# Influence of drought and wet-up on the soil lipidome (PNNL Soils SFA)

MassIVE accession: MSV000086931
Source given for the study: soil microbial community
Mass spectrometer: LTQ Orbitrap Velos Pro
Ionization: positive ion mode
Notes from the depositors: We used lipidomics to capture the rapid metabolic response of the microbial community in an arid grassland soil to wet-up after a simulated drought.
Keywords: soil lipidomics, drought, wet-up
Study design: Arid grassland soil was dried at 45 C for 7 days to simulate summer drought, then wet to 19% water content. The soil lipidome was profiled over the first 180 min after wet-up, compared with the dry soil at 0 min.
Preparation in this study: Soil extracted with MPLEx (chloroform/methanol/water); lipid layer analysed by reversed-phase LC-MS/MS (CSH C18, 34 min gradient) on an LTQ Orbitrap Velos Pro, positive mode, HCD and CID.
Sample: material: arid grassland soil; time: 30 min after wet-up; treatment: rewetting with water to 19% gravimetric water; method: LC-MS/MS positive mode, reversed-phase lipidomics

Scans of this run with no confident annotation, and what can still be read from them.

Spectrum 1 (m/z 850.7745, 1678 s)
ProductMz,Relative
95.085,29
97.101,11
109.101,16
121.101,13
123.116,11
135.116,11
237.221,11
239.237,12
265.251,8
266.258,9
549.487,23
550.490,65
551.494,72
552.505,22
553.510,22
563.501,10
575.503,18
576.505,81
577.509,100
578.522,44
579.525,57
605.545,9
Composition C53H102NO6+; not identified further. What was isolated is the M+2 isotope of that ion.

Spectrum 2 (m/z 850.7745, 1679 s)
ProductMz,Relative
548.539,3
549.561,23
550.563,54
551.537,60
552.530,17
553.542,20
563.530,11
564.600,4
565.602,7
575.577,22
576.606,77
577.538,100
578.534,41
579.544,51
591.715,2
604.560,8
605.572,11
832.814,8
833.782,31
Composition C53H102NO6+; not identified further. What was isolated is the M+2 isotope of that ion.

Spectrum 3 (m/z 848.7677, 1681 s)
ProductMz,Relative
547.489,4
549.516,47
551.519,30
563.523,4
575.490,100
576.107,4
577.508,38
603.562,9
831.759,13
Best ion formula, uncertain: C53H102NO6+.

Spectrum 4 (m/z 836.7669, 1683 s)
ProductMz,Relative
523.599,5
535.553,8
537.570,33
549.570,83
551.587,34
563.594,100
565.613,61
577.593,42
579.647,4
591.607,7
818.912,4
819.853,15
Best ion formula, uncertain: C52H102NO6+. This scan alone may not settle the call.

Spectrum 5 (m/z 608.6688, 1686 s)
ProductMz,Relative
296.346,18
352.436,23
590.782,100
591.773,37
Likely inorganic or metal-containing ion.

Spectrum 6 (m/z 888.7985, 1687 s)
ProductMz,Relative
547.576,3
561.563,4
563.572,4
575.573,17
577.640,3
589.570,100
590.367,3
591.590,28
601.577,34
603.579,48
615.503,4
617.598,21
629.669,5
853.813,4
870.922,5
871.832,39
Best ion formula, uncertain: C56H106NO6+. This scan alone may not settle the call.

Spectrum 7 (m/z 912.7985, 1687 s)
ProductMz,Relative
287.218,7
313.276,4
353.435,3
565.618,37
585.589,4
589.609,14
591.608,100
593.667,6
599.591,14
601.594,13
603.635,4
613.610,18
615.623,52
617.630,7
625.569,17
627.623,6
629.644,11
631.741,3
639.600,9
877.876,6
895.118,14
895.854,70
Best ion formula, uncertain: C58H106NO6+.

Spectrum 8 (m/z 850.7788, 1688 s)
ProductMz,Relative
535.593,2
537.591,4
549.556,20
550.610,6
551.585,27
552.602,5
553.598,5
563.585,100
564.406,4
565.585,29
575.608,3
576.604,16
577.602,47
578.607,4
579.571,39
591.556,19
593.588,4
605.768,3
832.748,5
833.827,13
Best ion formula, uncertain: C53H102NO6+. What was isolated is the M+2 isotope of that ion.

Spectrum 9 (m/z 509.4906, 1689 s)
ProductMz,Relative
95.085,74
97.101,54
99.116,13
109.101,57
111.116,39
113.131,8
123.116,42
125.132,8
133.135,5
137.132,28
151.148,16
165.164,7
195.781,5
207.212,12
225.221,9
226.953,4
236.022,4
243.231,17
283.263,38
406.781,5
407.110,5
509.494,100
Best ion formula, uncertain: C33H65O3+.
Assigned peaks: m/z 509.494 C33H65O3+ precursor; m/z 283.263 C18H35O2+; m/z 243.231 C15H31O2+; m/z 225.221 C15H29O+; m/z 165.164 C12H21+; m/z 151.148 C11H19+; m/z 137.132 C10H17+; m/z 125.132 C9H17+; m/z 123.116 C9H15+; m/z 113.131 C8H17+; m/z 111.116 C8H15+; m/z 109.101 C8H13+; m/z 99.116 C7H15+; m/z 97.101 C7H13+; m/z 95.085 C7H11+

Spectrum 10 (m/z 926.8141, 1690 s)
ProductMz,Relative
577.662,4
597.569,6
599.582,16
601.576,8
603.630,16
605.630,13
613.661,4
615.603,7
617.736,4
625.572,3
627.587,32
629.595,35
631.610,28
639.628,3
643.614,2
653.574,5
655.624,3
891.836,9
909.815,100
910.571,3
Best ion formula, uncertain: C59H108NO6+. Class: Glycerolipids.
Assigned peaks: m/z 909.815 C59H107NO5+•; m/z 615.603 C42H79O2+; m/z 613.661 C44H85+; m/z 601.576 C37H77O5+

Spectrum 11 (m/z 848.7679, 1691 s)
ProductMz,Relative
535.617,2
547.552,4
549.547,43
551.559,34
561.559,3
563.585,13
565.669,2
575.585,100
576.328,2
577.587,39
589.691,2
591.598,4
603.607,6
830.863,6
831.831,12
Best ion formula, uncertain: C53H102NO6+.

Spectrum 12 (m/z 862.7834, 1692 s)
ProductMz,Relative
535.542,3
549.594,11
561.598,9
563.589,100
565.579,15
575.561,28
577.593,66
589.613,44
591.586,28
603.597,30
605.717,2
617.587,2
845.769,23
Best ion formula, uncertain: C54H104NO6+.

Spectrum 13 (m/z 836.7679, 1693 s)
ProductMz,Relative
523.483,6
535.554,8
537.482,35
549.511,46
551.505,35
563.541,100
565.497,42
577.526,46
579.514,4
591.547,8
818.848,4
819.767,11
Composition C52H102NO6+; not identified further.

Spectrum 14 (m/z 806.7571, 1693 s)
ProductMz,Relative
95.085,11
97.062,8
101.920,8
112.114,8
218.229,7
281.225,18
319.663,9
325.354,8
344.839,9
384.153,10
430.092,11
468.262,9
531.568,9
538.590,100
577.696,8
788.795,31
Best ion formula, uncertain: C51H100NO5+.
Assigned peaks: m/z 538.590 C36H76NO+; m/z 281.225 C21H29+; m/z 95.085 C7H11+

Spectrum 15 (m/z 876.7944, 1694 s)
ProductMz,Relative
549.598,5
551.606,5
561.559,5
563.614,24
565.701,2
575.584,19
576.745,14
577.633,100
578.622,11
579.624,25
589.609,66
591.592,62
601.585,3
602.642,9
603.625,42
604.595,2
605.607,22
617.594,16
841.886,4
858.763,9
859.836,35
Composition C55H106NO6+; not identified further. This scan alone may not settle the call.

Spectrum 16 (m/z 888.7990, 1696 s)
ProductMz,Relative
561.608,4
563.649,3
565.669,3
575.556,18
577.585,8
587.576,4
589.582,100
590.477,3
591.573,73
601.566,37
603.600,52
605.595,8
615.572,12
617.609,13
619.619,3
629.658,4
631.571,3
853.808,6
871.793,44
Composition C56H106NO6+; not identified further. This scan alone may not settle the call.

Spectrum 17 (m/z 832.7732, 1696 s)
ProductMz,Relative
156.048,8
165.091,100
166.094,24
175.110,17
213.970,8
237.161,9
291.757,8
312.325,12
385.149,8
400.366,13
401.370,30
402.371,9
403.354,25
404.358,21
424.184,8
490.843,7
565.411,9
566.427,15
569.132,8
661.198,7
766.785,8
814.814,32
Best ion formula, uncertain: C53H102NO5+.
Assigned peaks: m/z 403.354 C27H47O2+; m/z 312.325 C20H42NO+; m/z 175.110 C12H15O+; m/z 165.091 C10H13O2+

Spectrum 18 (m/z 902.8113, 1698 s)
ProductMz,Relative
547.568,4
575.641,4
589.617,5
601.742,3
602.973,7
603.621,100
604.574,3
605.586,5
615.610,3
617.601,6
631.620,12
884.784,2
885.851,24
Composition C57H108NO6+; not identified further. This scan alone may not settle the call.

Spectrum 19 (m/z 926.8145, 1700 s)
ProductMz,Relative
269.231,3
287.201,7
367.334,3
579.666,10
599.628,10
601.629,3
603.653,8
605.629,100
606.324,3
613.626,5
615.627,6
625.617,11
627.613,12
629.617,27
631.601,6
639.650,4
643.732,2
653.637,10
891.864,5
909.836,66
Best ion formula, uncertain: C59H108NO6+.

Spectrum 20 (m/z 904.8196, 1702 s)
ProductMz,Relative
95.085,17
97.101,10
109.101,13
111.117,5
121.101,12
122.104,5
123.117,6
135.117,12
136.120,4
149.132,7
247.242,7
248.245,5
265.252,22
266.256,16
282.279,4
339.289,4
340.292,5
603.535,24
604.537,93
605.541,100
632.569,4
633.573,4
Composition C57H108NO6+; not identified further. What was isolated is the M+2 isotope of that ion.

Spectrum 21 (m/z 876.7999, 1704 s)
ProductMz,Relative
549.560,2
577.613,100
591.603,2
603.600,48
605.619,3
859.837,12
Composition C55H106NO6+; not identified further. Class: Glycerolipids. This scan alone may not settle the call.

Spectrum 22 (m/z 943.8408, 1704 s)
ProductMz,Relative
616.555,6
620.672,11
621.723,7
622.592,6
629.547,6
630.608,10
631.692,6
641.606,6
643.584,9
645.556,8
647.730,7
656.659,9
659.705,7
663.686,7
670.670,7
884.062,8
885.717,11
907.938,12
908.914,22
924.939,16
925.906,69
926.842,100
Composition C59H111N2O6+; not identified further. Another ion of the same compound would help confirm this.
